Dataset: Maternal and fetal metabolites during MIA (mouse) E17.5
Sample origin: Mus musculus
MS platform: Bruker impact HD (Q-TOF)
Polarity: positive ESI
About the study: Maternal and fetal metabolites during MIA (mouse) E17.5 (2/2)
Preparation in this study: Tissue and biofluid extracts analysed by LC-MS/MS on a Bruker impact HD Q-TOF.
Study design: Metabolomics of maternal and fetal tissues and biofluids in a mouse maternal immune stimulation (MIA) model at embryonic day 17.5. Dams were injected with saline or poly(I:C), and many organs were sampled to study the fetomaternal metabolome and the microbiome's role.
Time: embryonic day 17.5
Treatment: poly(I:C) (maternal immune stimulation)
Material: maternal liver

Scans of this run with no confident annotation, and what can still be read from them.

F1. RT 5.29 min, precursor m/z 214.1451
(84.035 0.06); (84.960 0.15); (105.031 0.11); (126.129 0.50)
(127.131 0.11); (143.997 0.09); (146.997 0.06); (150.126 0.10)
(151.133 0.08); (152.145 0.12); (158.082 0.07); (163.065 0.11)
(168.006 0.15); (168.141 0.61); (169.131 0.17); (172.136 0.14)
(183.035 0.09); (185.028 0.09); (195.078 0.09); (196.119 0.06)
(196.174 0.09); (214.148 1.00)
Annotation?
Losses from the precursor: C2H2O to 172.136, CH2O2 to 168.141, C4H8 to 158.082. Fragments with one fitting formula: 152.145 C10H18N+, 126.129 C8H16N+.

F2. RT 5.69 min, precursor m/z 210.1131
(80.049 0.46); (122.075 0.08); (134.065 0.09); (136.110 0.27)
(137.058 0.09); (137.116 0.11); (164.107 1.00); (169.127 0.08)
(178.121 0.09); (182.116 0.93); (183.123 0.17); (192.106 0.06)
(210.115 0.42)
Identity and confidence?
Ion formula probably C11H16NO3+. This spectrum alone may not be enough to confirm it.

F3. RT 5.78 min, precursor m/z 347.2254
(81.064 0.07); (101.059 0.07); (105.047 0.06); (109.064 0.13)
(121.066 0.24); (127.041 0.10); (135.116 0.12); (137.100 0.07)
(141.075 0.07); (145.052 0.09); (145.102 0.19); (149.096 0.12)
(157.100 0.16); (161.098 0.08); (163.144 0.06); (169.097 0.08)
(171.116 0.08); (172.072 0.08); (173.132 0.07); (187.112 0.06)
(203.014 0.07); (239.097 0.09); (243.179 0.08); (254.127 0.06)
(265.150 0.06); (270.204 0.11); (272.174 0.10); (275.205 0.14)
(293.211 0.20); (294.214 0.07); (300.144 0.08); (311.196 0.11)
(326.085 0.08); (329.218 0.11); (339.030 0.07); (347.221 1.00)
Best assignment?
Fragments with one fitting formula: 163.144 C7H19N2O2+, 145.102 C11H13+, 121.066 C8H9O+.

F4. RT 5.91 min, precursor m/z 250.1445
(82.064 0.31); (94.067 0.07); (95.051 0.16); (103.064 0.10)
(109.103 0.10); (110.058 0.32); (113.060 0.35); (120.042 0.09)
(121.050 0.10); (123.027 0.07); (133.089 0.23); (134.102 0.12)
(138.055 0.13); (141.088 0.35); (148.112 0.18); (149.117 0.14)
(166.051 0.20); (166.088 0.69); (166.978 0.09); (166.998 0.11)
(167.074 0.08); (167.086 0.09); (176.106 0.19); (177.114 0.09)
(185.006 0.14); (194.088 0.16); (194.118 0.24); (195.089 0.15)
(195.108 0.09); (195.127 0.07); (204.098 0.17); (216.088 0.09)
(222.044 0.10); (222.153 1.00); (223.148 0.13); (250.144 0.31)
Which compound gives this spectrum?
Ion formula probably C14H20NO3+.

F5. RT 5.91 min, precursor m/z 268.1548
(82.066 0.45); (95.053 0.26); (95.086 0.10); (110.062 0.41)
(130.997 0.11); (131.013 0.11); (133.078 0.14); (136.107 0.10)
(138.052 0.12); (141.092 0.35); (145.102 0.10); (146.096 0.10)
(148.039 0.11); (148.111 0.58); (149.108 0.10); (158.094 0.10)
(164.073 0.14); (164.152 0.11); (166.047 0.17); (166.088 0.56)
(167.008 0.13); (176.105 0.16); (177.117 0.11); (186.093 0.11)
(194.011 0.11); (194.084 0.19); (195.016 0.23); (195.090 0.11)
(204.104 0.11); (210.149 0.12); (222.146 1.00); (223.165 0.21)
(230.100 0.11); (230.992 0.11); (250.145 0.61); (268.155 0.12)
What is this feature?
C14H22NO4+; most likely C14H21NO4 as [M+H]+. No structure assigned.

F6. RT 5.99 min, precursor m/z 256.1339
(83.083 0.09); (110.076 0.13); (123.102 0.10); (131.003 0.06)
(133.098 0.07); (149.014 0.13); (149.081 0.13); (155.090 0.05)
(165.068 0.06); (166.042 0.10); (166.072 0.06); (166.979 0.19)
(167.024 0.09); (180.083 0.19); (181.883 0.08); (182.097 1.00) <C13H12N+>
(183.101 0.17); (184.993 0.08); (190.985 0.09); (191.979 0.08)
(202.996 0.08); (221.116 0.13); (223.019 0.10); (223.051 0.06)
(225.023 0.06); (225.144 0.08); (228.095 0.06); (230.096 0.08)
(241.049 0.08)
What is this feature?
C16H18NO2+; most likely C16H17NO2 as [M+H]+. No structure assigned.

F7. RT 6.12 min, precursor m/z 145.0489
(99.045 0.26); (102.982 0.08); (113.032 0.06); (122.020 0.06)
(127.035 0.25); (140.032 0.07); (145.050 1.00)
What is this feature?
Ion formula probably C6H9O4+.

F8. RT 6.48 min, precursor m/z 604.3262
(127.037 0.05); (127.110 0.08); (136.060 0.05) <C4H10NO4+>; (144.011 0.07) <C5H6NO2S+>
(153.126 0.05); (162.023 0.14) <C5H8NO3S+>; (179.048 0.38); (180.055 0.08) <C11H6N3+>
(203.131 0.08); (214.089 0.06) <C10H16NO2S+>; (215.048 0.07); (229.086 0.05)
(233.057 0.14) <C11H9N2O4+>; (279.231 0.17) <C18H31O2+>; (280.210 0.07) <C17H30NS+>; (284.204 0.05) <C16H30NOS+>
(299.141 0.10); (300.140 0.12); (308.090 0.08); (327.115 0.06)
(333.145 0.06); (334.405 0.05); (372.261 0.14); (401.971 0.07)
(453.186 0.08); (457.268 0.05) <C26H37N2O5+>; (466.718 0.06); (475.282 0.23)
(508.313 0.05); (511.134 0.06); (512.703 0.05); (515.059 0.05)
(529.292 0.21) <C26H45N2O7S+>; (597.239 0.06); (602.203 0.06); (604.327 1.00) <precursor>
Which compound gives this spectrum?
Ion formula probably C28H50N3O9S+.

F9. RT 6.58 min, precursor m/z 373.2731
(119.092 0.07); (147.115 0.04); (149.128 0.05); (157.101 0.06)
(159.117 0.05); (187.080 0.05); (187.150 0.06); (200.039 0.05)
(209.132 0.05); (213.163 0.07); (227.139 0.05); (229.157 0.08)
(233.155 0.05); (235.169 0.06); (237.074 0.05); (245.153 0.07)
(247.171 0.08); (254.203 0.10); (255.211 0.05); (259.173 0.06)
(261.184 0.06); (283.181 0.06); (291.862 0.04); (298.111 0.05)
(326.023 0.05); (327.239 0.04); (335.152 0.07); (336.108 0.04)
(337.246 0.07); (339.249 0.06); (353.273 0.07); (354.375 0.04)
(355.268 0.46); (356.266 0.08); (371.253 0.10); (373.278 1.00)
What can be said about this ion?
Fragments with one fitting formula: 159.117 C12H15+, 149.128 C6H17N2O2+.

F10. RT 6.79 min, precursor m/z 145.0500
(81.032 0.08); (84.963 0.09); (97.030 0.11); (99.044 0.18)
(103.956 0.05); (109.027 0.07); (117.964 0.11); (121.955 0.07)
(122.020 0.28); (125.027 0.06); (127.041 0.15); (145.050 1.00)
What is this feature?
Losses from the precursor: H2O to 127.041, CH2O2 to 99.044. Fragments with one fitting formula: 97.030 C5H5O2+.

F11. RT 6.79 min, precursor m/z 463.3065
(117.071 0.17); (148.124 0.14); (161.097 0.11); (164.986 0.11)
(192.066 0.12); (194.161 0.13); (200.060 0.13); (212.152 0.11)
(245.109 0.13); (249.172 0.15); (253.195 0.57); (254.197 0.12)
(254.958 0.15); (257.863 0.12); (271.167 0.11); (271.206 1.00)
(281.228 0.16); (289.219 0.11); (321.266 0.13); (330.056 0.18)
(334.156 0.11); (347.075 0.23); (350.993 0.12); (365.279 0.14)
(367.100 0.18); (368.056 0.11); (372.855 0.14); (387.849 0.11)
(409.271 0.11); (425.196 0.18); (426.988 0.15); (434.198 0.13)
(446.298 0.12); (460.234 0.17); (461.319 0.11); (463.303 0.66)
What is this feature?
Ion formula probably C27H43O6+.

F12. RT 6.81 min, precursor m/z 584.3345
(84.078 0.05); (104.107 0.14) <C5H14NO+>; (123.058 0.05); (167.078 0.07)
(169.070 0.06); (183.093 0.06); (184.074 1.00) <C5H15NO4P+>; (199.150 0.05) <C15H19+>
(209.117 0.06) <C12H17O3+>; (225.093 0.06) <C15H13O2+>; (226.104 0.05); (228.938 0.05)
(243.049 0.05); (251.119 0.10); (254.250 0.05) <C16H32NO+>; (264.109 0.07)
(282.143 0.04); (297.126 0.35); (324.148 0.06); (329.152 0.06) <C16H26O5P+>
(417.211 0.05); (428.215 0.06); (442.666 0.05); (457.001 0.06)
(464.704 0.05); (509.766 0.07); (514.743 0.05); (526.486 0.05)
(531.847 0.06); (548.327 0.08); (566.324 0.75) <C30H49NO7P+>; (567.331 0.47)
(568.338 0.09); (581.257 0.06); (582.302 0.05); (584.337 0.32) <precursor>
Which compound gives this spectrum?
Ion formula probably C30H51NO8P+. Likely class: Glycerophospholipids.

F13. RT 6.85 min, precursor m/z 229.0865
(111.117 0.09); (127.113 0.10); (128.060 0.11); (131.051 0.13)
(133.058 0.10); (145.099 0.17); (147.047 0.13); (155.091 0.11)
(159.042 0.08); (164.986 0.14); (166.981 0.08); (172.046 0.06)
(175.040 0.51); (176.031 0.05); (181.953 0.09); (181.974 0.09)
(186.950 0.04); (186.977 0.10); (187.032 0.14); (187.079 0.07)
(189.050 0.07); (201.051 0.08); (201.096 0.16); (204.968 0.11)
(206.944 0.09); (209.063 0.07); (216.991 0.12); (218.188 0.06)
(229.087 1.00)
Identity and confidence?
Ion formula probably C14H13O3+. Some main peaks are unassigned, so the spectrum may be mixed.

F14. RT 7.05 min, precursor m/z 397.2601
(83.041 0.06); (101.060 0.09) <C5H9O2+>; (103.067 0.05); (112.031 0.07)
(137.084 0.09); (147.115 0.04); (149.062 0.16); (163.111 0.24) <C11H15O+>
(164.114 0.04); (165.115 0.05); (183.000 0.05); (203.144 0.08) <C14H19O+>
(204.152 0.04); (217.870 0.04); (219.175 0.32) <C15H23O+>; (219.970 0.04)
(220.178 0.12); (242.082 0.04); (259.086 0.04); (267.031 0.04)
(267.077 0.04); (267.123 0.90) <C14H19O5+>; (268.122 0.07); (275.034 0.04)
(285.090 0.06); (285.133 1.00) <C14H21O6+>; (286.131 0.08); (315.209 0.04)
(323.188 0.49) <C18H27O5+>; (324.185 0.05); (338.927 0.06); (341.132 0.08)
(341.199 0.41) <C18H29O6+>; (342.201 0.05); (361.236 0.08) <C22H33O4+>; (381.255 0.04)
Identity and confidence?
[M+H]+ of C22H36O6; a weak lead is CC(C)(C)c1cc(CCC(=O)OCC(CO)(CO)CO)cc(C(C)(C)C)c1O or something close to it.
Chance of each structure for C22H36O6 [M+H]+: CC(C)(C)c1cc(CCC(=O)OCC(CO)(CO)CO)cc(C(C)(C)C)c1O, p=0.44; none of these, p=0.56

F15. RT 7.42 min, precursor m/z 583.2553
(131.004 0.04); (158.822 0.04); (183.031 0.04); (184.076 0.04) <C12H10NO+>
(201.109 0.04); (214.107 0.04) <C10H16NO4+>; (274.119 0.04) <C14H16N3O3+>; (297.124 0.08) <C17H17N2O3+>
(299.143 0.04) <C22H19O+>; (337.345 0.04); (343.043 0.04); (346.158 0.04)
(394.194 0.04) <C26H24N3O+>; (405.167 0.05); (425.168 0.04) <C30H21N2O+>; (437.194 0.04)
(439.937 0.03); (466.200 0.03); (491.136 0.06); (494.187 0.04) <C33H24N3O2+>
(496.191 0.03); (507.154 0.04); (508.206 0.11); (509.223 0.17) <C30H29N4O4+>
(510.211 0.08); (523.248 0.04); (524.236 0.09); (553.211 0.16) <C31H29N4O6+>
(554.138 0.04); (554.212 0.06); (565.245 0.24) <C33H33N4O5+>; (566.253 0.04)
(568.232 0.18); (569.234 0.11); (580.302 0.04); (583.256 1.00) <precursor>
Which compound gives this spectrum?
Ion formula probably C33H35N4O6+.
